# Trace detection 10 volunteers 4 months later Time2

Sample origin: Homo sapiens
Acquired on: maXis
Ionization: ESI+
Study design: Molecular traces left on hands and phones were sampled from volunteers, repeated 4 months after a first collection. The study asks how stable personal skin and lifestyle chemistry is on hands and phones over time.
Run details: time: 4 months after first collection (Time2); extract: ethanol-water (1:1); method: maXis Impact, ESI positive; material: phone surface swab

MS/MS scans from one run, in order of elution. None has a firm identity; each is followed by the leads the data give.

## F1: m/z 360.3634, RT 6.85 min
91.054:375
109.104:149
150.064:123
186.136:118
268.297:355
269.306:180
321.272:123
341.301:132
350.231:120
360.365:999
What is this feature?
Tentatively Cetalkonium, CCCCCCCCCCCCCCCC[N+](C)(C)Cc1ccccc1 or a related isomer (C25H46N, [M]+).

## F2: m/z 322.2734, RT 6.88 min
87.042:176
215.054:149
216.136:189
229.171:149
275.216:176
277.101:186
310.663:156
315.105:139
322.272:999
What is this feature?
Tentative composition C18H37NNaO2+. Another ion of the same compound would help confirm this.

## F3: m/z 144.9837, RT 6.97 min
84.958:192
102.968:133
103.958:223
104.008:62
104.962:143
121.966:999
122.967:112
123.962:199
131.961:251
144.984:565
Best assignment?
Tentative composition C5H2N2NaS+. A better scan would help confirm this. Much of the strong signal is not assigned to this ion.

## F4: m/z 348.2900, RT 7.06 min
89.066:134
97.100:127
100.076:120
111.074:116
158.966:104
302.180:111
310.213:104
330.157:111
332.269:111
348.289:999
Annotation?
Tentative composition C22H38NO2+. A better scan would help confirm this.

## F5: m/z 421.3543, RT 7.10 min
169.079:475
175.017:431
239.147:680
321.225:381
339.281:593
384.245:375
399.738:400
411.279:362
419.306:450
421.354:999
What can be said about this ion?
Tentative composition C23H49O6+. A better scan would help confirm this. Much of the strong signal is not assigned to this ion.

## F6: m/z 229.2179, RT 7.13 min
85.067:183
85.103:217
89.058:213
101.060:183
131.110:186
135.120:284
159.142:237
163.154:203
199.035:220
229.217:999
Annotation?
Tentative composition C14H29O2+.

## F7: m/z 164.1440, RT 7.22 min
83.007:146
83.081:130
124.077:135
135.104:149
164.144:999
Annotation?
Tentative composition C11H18N+.

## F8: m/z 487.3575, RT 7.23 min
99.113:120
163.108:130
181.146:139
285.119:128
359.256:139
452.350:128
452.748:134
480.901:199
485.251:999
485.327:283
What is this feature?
Tentative composition C25H52NaO7+. Another ion of the same compound would help confirm this. Much of the strong signal is not assigned to this ion.

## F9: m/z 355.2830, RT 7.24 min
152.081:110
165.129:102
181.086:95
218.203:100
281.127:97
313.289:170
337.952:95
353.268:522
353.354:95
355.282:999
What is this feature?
Tentative composition C21H39O4+. A better scan would help confirm this.

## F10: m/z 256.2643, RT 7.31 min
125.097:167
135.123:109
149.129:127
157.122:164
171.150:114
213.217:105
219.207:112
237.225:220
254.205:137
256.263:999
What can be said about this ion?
Tentative composition C16H34NO+. A better scan would help confirm this.

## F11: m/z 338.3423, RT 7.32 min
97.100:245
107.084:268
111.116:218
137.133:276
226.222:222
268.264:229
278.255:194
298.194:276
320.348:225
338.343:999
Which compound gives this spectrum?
Tentative composition C22H44NO+.

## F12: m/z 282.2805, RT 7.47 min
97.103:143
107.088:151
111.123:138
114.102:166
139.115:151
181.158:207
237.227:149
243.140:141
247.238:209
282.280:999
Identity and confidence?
Tentative composition C18H36NO+. A better scan would help confirm this. Much of the strong signal is not assigned to this ion.

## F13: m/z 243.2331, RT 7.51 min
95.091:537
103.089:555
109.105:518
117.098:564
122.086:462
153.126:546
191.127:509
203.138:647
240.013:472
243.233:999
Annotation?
Tentative composition C15H31O2+. A better scan would help confirm this. Much of the strong signal is not assigned to this ion.

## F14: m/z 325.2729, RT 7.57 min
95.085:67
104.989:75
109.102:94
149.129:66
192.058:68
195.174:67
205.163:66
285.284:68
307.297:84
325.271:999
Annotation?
Composition C18H38NaO3+; not identified further. Another ion of the same compound would help confirm this.

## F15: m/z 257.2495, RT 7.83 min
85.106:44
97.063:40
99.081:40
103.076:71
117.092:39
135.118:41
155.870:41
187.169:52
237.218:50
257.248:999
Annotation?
Tentative composition C16H33O2+.

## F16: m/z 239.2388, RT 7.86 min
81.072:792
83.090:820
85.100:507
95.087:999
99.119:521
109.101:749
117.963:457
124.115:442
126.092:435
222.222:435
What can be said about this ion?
Tentative composition C16H31O+. Much of the strong signal is not assigned to this ion.

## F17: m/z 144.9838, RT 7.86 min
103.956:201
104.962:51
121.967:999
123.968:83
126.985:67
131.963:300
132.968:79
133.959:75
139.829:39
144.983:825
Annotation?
Tentative composition C5H2N2NaS+. A better scan would help confirm this. Much of the strong signal is not assigned to this ion.

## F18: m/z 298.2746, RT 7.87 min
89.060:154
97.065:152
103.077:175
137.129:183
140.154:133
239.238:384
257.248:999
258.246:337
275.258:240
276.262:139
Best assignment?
Tentative composition C18H36NO2+. (p = 0.85).
Annotated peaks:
  257.248 = C16H33O2+ (C2H3N lost)
  239.238 = C16H31O+ (C2H5NO lost)
  103.077 = C5H11O2+ (C13H25N lost)
  97.065 = C6H9O+

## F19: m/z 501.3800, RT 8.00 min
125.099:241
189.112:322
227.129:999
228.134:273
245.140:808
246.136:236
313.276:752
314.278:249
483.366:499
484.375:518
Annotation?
Tentative composition C28H53O7+.
Annotated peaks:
  483.366 = C28H51O6+ (H2O lost)
  313.276 = C19H37O3+ (C9H16O4 lost)
  245.140 = C12H21O5+
  227.129 = C12H19O4+
  189.112 = C9H17O4+

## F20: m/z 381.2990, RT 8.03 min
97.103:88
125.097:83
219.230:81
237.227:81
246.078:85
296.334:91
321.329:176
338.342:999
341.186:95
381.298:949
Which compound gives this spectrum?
Tentative composition C21H42NaO4+. Another ion of the same compound would help confirm this. Much of the strong signal is not assigned to this ion.

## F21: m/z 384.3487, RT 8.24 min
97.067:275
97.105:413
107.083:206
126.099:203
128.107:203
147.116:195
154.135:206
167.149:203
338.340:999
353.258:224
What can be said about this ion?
Tentative composition C23H46NO3+.

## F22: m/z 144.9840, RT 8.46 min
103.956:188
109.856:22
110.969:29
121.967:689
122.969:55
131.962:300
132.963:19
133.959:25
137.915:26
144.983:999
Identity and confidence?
Tentative composition C5H2N2NaS+. Much of the strong signal is not assigned to this ion.

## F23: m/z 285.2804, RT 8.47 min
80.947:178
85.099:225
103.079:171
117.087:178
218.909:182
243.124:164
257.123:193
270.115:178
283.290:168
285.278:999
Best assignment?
Tentative composition C18H37O2+.

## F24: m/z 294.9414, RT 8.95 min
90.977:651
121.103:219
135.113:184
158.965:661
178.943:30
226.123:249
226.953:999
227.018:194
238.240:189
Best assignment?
Reads as inorganic or metal-containing ion. (p = 0.80)

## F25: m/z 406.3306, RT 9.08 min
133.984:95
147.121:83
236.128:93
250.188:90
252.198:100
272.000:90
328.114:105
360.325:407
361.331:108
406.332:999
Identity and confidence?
Tentative composition C25H44NO3+.

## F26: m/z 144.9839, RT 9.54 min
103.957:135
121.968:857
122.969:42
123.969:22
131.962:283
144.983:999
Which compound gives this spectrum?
Tentative composition C5H2N2NaS+. Much of the strong signal is not assigned to this ion.

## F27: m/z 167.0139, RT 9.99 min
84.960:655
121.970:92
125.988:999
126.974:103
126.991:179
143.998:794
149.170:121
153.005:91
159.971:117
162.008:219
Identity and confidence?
Reads as manganese adduct ion (MnC6H10NO+). (p = 0.63)
